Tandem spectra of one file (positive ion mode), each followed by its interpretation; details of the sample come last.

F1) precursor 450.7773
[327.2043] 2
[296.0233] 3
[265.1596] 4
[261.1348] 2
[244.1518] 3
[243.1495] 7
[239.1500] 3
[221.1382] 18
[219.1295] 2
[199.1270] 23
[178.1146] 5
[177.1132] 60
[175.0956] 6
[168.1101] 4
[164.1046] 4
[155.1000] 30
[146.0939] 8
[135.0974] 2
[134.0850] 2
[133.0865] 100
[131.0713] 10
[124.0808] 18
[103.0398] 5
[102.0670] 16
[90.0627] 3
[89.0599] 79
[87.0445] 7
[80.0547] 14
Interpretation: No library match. No confident formula. Fragments with one fitting formula: 103.0398 C4H7O3+, 89.0599 C4H9O2+, 87.0445 C4H7O2+. tR 3.6 min.

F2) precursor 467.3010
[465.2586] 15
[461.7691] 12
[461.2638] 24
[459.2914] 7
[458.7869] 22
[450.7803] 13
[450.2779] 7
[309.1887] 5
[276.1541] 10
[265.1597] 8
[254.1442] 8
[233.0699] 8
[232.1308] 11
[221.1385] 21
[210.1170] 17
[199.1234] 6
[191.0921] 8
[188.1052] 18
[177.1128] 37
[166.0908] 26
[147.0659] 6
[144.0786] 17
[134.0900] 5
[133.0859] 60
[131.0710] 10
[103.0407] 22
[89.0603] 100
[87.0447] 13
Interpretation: Tentative composition C26H43O7+. This scan alone may not settle the call. Estimated probability 0.89. tR 3.6 min.
Peaks: 87.0447 C4H7O2+; 191.0921 C8H15O5+; 309.1887 C14H29O7+

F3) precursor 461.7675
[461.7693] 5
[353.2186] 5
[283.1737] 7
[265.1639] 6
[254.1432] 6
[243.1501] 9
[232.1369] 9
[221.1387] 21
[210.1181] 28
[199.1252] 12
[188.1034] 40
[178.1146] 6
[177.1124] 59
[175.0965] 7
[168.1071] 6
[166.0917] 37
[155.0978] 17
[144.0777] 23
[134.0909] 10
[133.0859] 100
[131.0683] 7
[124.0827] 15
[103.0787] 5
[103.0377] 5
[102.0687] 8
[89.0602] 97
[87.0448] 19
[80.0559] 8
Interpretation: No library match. No confident formula. Fragments with one fitting formula: 89.0602 C4H9O2+, 87.0448 C4H7O2+. tR 3.6 min.

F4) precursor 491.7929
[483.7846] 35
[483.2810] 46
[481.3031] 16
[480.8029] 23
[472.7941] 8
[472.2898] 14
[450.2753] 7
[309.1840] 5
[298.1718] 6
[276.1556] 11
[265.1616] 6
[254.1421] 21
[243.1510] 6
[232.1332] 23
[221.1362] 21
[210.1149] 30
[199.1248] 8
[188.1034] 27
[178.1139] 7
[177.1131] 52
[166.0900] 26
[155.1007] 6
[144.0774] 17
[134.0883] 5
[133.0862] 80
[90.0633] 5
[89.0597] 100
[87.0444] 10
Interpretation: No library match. No confident formula. Fragments with one fitting formula: 89.0597 C4H9O2+, 87.0444 C4H7O2+. tR 3.6 min.

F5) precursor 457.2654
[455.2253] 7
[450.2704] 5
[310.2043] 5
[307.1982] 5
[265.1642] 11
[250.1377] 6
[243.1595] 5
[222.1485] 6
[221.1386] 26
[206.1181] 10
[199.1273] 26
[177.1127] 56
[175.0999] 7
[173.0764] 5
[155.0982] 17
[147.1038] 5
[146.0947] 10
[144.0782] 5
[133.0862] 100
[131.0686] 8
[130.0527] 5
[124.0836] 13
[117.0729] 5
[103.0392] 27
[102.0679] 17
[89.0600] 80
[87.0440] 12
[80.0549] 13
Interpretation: Tentative composition C20H41O11+. This scan alone may not settle the call. Estimated probability 0.71. tR 3.6 min.
Peaks: 87.0440 C4H7O2+; 89.0600 C4H9O2+; 103.0392 C4H7O3+; 221.1386 C10H21O5+; 243.1595 C13H23O4+; 265.1642 C12H25O6+

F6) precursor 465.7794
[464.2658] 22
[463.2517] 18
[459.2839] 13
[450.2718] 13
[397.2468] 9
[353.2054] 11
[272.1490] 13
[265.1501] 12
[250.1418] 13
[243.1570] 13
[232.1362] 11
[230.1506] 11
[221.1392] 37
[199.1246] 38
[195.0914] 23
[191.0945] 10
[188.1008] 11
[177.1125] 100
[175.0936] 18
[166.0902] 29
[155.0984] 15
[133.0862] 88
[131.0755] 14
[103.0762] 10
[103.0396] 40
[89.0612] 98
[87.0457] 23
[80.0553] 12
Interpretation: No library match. No confident formula. Fragments with one fitting formula: 103.0762 C5H11O2+, 103.0396 C4H7O3+. tR 3.6 min.

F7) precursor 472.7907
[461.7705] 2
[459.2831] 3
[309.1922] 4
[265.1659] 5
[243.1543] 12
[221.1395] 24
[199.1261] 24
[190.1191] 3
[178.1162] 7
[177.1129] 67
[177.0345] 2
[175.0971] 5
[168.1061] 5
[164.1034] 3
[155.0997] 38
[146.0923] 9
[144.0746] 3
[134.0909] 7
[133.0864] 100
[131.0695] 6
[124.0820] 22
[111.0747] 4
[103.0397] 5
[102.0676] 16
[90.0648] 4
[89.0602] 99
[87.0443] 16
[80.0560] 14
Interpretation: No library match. No confident formula. Fragments with one fitting formula: 89.0602 C4H9O2+, 87.0443 C4H7O2+. tR 3.6 min.

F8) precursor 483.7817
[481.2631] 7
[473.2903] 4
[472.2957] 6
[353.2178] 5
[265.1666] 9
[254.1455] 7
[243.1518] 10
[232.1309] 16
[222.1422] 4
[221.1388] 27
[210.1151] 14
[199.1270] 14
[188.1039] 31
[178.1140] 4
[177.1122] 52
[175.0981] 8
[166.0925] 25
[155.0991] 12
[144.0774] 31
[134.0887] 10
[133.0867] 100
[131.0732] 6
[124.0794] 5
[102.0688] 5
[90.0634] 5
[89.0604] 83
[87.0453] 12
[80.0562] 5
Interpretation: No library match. No confident formula. Fragments with one fitting formula: 89.0604 C4H9O2+. tR 3.6 min.

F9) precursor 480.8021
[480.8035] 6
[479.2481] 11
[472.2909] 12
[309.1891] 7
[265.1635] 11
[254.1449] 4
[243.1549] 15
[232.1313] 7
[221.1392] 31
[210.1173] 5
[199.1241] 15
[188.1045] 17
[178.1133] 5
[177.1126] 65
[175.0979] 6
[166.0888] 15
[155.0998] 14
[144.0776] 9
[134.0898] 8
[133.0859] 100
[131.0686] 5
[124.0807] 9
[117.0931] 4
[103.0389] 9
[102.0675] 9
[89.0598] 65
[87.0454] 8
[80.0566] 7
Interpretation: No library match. No confident formula. Fragments with one fitting formula: 103.0389 C4H7O3+, 89.0598 C4H9O2+. tR 3.6 min.

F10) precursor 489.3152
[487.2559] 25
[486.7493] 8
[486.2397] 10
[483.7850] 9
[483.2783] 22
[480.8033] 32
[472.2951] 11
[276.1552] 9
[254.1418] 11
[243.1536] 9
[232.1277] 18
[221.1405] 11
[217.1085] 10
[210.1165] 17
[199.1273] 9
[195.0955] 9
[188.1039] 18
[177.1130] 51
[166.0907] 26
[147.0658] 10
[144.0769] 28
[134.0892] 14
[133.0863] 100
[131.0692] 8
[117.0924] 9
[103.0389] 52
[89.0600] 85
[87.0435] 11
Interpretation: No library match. No confident formula. Fragments with one fitting formula: 103.0389 C4H7O3+, 89.0600 C4H9O2+, 87.0435 C4H7O2+. tR 3.6 min.

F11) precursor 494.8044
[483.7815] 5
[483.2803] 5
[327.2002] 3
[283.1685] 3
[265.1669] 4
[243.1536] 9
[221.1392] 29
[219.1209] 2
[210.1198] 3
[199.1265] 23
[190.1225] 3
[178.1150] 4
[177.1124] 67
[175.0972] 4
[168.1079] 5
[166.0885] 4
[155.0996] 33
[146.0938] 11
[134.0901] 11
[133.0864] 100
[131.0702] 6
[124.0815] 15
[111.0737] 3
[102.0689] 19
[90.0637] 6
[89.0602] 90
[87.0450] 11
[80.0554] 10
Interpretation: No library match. No confident formula. Fragments with one fitting formula: 131.0702 C6H11O3+, 89.0602 C4H9O2+. tR 3.6 min.

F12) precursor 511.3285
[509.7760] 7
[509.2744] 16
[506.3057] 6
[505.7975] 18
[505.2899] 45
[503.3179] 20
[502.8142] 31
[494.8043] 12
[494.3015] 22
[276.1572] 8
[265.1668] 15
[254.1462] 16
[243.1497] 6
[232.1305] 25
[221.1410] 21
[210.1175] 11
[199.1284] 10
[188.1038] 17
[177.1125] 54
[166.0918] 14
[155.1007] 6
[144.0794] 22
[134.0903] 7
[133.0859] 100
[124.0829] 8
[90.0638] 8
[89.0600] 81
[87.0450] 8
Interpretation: Tentative composition C28H47O8+. This scan alone may not settle the call. Estimated probability 0.71. tR 3.6 min.

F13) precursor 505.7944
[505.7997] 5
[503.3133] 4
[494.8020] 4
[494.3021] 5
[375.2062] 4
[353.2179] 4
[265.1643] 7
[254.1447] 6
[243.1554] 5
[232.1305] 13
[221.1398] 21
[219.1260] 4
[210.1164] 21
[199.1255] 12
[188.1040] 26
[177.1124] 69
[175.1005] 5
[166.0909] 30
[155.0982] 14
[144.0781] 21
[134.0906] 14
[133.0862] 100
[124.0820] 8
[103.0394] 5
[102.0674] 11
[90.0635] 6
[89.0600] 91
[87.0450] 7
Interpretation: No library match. No confident formula. Fragments with one fitting formula: 103.0394 C4H7O3+, 89.0600 C4H9O2+. tR 3.6 min.

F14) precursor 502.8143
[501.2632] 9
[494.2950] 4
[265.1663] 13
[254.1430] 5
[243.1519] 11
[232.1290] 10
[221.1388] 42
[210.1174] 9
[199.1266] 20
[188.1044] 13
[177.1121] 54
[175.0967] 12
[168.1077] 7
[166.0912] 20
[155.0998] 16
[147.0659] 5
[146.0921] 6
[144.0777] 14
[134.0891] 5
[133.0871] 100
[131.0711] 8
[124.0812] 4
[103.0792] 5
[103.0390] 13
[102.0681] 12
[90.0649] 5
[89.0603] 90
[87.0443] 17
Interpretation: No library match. No confident formula. Fragments with one fitting formula: 103.0390 C4H7O3+, 89.0603 C4H9O2+, 87.0443 C4H7O2+. tR 3.6 min.

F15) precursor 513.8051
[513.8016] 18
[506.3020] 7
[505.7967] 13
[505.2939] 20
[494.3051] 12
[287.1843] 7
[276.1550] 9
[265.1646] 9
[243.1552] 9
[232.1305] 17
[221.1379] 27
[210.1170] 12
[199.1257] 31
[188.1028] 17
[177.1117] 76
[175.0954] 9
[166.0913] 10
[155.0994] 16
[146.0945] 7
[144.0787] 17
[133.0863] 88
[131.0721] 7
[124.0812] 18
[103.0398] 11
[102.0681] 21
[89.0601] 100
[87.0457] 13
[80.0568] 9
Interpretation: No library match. No confident formula. Fragments with one fitting formula: 103.0398 C4H7O3+, 89.0601 C4H9O2+. tR 3.6 min.

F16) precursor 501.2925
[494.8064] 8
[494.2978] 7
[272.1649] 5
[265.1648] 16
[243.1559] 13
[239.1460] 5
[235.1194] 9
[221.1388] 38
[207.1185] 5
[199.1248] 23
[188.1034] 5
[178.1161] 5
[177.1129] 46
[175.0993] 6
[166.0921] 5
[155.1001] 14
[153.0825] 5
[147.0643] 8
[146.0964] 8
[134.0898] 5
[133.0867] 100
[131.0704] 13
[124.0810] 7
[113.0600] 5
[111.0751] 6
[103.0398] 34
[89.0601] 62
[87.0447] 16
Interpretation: Tentative composition C22H45O12+. This scan alone may not settle the call. Estimated probability 0.89. tR 3.6 min.
Peaks: 87.0447 C4H7O2+; 89.0601 C4H9O2+; 113.0600 C6H9O2+; 131.0704 C6H11O3+; 147.0643 C6H11O4+; 221.1388 C10H21O5+; 265.1648 C12H25O6+

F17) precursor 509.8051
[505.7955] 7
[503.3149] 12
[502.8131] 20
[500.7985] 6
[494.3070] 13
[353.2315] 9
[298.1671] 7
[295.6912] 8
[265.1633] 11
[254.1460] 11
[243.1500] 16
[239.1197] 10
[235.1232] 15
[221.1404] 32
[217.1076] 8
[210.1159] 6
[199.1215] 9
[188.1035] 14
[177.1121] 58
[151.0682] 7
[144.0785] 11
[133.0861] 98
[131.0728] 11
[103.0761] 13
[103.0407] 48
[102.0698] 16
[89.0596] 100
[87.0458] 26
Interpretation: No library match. No confident formula. Fragments with one fitting formula: 103.0761 C5H11O2+, 89.0596 C4H9O2+. tR 3.7 min.

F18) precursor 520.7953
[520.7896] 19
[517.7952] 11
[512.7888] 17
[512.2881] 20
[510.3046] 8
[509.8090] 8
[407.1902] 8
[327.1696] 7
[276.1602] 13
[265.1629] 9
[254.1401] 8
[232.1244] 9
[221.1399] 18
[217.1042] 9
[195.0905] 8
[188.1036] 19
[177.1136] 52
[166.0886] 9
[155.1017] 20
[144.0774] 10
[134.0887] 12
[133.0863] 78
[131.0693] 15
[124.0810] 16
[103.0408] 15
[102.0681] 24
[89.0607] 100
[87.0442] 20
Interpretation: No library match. No confident formula. Fragments with one fitting formula: 87.0442 C4H7O2+. tR 3.7 min.

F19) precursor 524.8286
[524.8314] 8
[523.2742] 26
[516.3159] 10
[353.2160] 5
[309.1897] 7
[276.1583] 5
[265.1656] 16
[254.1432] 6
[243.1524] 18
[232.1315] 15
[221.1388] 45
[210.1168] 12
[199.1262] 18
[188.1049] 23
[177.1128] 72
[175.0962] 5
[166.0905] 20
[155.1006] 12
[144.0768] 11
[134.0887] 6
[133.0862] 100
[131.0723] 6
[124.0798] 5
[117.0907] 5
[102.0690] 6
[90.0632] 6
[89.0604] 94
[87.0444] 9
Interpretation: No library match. No confident formula. Fragments with one fitting formula: 89.0604 C4H9O2+, 87.0444 C4H7O2+. tR 3.7 min.

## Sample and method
Organism or sample type: Homo sapiens
Instrument: maXis
Preparation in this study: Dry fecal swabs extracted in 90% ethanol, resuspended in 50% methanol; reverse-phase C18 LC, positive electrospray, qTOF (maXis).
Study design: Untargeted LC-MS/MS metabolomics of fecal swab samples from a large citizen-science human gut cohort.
Material: feces
Clinical group: healthy
Extract: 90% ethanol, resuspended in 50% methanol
Study: AmericanGut3K dataset
MassIVE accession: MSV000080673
